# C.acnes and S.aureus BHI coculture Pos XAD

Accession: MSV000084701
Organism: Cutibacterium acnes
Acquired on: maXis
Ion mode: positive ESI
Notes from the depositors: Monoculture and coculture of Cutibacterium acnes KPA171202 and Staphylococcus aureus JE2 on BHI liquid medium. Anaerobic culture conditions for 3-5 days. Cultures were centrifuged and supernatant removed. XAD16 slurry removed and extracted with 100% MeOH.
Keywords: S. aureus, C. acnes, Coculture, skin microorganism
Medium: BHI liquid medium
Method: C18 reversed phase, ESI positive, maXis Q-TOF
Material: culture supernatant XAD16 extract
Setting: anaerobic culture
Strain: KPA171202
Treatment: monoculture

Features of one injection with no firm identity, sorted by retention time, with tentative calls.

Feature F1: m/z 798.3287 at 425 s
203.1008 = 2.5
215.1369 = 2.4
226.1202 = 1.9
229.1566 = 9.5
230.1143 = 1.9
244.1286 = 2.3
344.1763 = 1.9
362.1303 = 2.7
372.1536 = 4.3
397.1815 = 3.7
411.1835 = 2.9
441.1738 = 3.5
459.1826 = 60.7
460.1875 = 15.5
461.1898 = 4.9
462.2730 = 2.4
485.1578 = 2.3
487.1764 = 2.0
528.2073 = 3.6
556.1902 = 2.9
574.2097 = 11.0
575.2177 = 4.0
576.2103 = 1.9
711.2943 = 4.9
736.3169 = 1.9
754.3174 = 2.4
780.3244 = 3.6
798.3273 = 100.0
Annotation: Ion C35H49N7NaO13+, likely [M+Na]+ of C35H49N7O13; structure open. Another ion of the same compound would help confirm this.

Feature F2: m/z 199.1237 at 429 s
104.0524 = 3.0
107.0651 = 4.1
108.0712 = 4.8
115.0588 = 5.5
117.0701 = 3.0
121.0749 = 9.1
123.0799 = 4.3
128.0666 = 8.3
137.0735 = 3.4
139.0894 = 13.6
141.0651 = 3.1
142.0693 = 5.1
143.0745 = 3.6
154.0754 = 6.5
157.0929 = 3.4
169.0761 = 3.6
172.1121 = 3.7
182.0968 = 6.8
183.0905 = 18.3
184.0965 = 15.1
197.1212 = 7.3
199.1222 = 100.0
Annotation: Low-mass fragments fit 172.1121 C12H14N+, 117.0701 C9H9+.

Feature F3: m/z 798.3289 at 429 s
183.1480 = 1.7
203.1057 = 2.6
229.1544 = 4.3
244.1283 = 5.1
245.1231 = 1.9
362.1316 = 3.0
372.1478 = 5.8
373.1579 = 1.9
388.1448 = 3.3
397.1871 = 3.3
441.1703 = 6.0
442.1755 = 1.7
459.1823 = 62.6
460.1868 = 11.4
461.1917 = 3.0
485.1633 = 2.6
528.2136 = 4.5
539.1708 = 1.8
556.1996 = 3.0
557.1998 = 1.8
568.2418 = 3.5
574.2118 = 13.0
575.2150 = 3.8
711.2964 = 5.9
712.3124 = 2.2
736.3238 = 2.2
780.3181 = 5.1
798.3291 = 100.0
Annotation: Best ion formula, uncertain: C35H49N7NaO13+. Another ion of the same compound would help confirm this.

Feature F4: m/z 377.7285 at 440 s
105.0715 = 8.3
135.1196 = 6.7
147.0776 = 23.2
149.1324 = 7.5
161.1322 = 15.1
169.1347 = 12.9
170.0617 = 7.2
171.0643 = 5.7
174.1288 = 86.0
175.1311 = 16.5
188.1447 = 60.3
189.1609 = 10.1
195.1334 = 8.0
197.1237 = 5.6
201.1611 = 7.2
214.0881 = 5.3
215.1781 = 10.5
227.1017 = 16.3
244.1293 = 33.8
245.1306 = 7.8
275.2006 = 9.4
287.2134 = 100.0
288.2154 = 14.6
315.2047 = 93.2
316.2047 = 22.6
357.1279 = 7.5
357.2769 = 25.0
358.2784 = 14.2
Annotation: Low-mass fragments fit 174.1288 C12H16N+, 169.1347 C9H17N2O+, 161.1322 C12H17+.

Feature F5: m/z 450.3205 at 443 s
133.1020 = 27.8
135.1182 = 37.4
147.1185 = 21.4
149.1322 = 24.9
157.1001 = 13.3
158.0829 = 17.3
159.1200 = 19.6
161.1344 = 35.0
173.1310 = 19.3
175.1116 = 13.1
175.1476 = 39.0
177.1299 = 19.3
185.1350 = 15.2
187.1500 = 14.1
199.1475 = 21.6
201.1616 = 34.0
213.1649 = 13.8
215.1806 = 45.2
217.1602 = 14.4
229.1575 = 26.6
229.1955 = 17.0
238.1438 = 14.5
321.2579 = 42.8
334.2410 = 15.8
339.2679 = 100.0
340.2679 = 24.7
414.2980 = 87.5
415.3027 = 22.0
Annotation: Composition C26H44NO5+; not identified further. A better scan would help confirm this.

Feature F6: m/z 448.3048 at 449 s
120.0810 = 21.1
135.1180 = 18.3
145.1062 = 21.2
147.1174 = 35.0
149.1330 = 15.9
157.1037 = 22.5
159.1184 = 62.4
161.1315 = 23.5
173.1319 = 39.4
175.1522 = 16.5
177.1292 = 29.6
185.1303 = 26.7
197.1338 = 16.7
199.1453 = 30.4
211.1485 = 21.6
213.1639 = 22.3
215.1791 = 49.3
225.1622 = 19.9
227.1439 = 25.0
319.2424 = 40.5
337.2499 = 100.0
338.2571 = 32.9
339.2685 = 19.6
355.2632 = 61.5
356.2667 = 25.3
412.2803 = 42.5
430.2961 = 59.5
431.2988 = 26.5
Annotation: Mass differences fit H2O to 430.2961. Composition C26H42NO5+; not identified further. A better scan would help confirm this.

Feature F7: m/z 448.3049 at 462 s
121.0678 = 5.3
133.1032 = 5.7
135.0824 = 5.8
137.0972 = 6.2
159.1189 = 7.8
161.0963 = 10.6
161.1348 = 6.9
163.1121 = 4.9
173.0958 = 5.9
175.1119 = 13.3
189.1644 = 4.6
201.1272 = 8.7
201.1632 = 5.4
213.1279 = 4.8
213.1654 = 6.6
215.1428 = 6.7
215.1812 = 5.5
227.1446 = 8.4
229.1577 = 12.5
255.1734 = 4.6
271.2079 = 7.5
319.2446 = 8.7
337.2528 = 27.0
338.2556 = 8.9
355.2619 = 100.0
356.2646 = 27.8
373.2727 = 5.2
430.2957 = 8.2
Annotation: Composition C26H42NO5+; not identified further. A better scan would help confirm this.

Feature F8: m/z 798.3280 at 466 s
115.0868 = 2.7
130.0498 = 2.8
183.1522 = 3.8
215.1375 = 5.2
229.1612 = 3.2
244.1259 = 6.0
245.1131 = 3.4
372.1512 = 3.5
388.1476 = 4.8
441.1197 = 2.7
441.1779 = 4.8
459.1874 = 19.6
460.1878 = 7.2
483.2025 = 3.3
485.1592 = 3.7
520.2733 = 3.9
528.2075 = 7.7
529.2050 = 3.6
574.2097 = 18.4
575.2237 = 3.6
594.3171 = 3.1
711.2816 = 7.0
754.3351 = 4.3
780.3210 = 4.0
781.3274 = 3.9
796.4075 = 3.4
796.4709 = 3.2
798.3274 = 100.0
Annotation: Mass differences fit H2O to 780.3210. Ion C35H49N7NaO13+, likely [M+Na]+ of C35H49N7O13; structure open. Another ion of the same compound would help confirm this.

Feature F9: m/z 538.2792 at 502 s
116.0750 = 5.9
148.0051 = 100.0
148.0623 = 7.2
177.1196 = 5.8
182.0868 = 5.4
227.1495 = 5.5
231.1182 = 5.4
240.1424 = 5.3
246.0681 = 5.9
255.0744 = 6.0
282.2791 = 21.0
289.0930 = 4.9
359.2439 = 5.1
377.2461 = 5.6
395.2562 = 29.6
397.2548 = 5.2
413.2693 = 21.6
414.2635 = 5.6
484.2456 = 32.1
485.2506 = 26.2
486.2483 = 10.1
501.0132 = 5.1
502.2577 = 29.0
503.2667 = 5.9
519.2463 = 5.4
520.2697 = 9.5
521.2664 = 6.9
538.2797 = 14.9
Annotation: Assigned ions: 413.2693 C21H42NaO4S+, 282.2791 C18H36NO+, 148.0051 C2H7NNaO3S+. [M+Na]+ of C26H45NO7S; a weak lead is Taurocholic acid, CC(CCC(=O)NCCS(=O)(=O)O)C1CCC2C3C(O)CC4CC(O)CCC4(C)C3CC(O)C12C or something close to it.

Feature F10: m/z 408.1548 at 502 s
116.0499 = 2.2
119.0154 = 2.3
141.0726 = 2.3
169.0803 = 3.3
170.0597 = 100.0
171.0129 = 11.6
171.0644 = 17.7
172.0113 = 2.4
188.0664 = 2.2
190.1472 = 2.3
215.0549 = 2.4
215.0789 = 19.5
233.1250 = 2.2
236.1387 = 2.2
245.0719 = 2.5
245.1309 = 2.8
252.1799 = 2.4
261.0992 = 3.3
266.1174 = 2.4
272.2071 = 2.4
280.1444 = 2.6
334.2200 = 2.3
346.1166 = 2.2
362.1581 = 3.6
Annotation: Ion C22H22N3O5+, likely [M+H]+ of C22H21N3O5; structure open.

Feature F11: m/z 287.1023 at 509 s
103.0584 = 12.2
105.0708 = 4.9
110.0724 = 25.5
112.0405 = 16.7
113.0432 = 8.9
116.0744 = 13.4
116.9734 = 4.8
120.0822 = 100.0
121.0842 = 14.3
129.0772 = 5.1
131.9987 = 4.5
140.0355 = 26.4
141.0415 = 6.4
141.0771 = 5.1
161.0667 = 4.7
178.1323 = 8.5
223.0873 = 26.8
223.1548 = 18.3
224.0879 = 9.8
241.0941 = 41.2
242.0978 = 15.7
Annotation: Mass differences fit CH2O2 + H2O to 223.0873. Best ion formula, uncertain: C15H15N2O4+. A better scan would help confirm this.

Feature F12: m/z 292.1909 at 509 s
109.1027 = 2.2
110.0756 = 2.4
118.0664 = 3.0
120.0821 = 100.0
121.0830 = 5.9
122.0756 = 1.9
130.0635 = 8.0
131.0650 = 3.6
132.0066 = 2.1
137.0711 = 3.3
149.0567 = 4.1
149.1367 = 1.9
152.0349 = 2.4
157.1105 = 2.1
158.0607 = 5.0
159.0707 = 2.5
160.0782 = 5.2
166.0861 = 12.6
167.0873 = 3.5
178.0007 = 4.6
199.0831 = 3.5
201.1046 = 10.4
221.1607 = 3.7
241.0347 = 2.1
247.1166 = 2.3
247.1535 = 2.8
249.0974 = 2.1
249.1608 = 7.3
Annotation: Ion C17H26NO3+, likely [M+H]+ of C17H25NO3; structure open. Likely class: Carboxylic acids and derivatives. A better scan would help confirm this.
Structure candidates for C17H25NO3 [M+H]+, most likely first: Phe-C8:0, CCCCCCCC(=O)NC(Cc1ccccc1)C(=O)O, p=0.30 | something else, p=0.70

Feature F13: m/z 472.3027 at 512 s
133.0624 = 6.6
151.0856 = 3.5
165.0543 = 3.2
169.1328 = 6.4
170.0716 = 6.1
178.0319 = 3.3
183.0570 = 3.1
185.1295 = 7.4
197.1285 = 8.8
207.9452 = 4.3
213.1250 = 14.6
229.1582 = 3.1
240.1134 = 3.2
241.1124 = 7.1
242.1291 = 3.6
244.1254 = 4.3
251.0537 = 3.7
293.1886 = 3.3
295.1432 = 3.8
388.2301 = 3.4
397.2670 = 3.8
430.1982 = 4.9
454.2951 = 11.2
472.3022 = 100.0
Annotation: Mass differences fit H2O to 454.2951. Peaks explained: 454.2951 C26H41NNaO4+, 213.1250 C13H18NaO+. [M+Na]+ of C26H43NO5; a weak lead is Glycohyodeoxycholic acid, CC(CCC(=O)NCC(=O)O)C1CCC2C3CC(O)C4CC(O)CCC4(C)C3CCC12C or something close to it.

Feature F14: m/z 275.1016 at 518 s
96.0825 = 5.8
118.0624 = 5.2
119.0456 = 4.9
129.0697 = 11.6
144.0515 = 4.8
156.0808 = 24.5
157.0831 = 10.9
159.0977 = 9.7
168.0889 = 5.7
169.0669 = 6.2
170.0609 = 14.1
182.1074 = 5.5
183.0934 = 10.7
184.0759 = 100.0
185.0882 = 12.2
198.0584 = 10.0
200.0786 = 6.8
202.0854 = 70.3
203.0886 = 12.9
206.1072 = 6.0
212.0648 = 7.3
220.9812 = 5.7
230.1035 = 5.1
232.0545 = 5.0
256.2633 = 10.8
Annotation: Low-mass fragments fit 156.0808 C11H10N+, 129.0697 C10H9+.

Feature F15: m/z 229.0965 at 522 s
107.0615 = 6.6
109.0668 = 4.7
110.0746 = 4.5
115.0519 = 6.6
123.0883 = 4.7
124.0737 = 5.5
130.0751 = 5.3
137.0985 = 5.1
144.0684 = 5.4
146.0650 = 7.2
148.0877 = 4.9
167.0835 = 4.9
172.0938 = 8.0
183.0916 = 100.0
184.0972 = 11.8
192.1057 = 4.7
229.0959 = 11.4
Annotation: Mass differences fit CH2O2 to 183.0916. Best ion formula, uncertain: C13H13N2O2+. This spectrum alone may not be enough to confirm it.
Structure candidates for C13H12N2O2 [M+H]+, most likely first: CC1=NC(C(=O)O)Cc2c1[nH]c1ccccc21, p=0.43 | something else, p=0.57

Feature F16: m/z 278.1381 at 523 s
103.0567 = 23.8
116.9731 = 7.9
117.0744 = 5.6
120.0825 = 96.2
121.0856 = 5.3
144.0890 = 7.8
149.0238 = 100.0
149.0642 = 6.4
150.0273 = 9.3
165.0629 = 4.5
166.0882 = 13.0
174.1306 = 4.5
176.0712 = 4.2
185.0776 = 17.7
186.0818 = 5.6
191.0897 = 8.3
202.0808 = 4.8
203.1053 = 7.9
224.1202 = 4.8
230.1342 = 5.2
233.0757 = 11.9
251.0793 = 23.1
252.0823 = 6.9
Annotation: Best ion formula, uncertain: C15H20NO4+. A better scan would help confirm this. Some main peaks are unassigned, so the spectrum may be mixed.

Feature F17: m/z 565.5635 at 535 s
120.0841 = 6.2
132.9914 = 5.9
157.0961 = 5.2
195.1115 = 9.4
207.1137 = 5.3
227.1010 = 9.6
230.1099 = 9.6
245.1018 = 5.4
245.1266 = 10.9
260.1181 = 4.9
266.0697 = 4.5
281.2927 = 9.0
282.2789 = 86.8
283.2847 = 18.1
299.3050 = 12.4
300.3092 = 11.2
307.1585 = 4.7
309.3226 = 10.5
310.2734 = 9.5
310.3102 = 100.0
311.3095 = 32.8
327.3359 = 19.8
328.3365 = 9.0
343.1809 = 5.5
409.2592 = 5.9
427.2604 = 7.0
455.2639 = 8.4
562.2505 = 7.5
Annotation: [M+H]+ of C36H72N2O2; a weak lead is N-[2-(hexadecanoylamino)ethyl]octadecanamide, CCCCCCCCCCCCCCCCCC(=O)NCCNC(=O)CCCCCCCCCCCCCCC or something close to it. A better scan would help confirm this.
Structure candidates for C36H72N2O2 [M+H]+, most likely first: N-[2-(hexadecanoylamino)ethyl]octadecanamide, CCCCCCCCCCCCCCCCCC(=O)NCCNC(=O)CCCCCCCCCCCCCCC, p=0.66 | something else, p=0.34

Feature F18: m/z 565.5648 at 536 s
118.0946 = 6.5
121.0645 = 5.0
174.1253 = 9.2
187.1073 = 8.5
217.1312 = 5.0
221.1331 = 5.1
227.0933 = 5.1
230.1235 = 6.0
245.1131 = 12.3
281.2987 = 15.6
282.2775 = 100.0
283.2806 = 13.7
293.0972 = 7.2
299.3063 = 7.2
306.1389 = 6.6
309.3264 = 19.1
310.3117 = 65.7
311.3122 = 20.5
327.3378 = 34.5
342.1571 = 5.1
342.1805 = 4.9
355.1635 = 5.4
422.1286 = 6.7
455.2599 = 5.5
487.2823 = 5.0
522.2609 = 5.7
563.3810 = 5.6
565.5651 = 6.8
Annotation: Assigned ions: 327.3378 C20H43N2O+, 310.3117 C20H40NO+. Best ion formula, uncertain: C36H73N2O2+.

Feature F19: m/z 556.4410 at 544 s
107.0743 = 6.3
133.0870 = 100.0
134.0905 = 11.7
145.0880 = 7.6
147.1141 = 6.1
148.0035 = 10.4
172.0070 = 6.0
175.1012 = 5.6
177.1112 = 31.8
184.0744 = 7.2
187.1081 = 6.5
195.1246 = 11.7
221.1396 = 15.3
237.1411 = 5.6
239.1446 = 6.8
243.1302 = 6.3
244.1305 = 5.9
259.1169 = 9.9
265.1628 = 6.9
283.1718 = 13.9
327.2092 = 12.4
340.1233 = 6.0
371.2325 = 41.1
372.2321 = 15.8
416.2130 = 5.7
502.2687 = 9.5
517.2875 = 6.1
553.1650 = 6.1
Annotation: Best ion formula, uncertain: C28H62NO9+. A better scan would help confirm this.
